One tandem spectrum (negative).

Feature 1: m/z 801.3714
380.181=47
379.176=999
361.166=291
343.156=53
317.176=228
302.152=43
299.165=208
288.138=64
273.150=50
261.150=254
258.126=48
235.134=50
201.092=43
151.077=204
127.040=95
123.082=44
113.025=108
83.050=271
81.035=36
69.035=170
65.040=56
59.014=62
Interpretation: Small ions: 127.040 C6H7O3-, 113.025 C5H5O3-, 83.050 C5H7O-, 69.035 C4H5O-, 65.040 C5H5-, 59.014 C2H3O2-. No confident formula. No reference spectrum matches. Collision energy 27.5.

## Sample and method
Source given for the study: Leonurus japonicus
MS platform: Q Exactive
Title: Reference metabolome of Leonurus japonicus, several tissues, redundant spectra removed
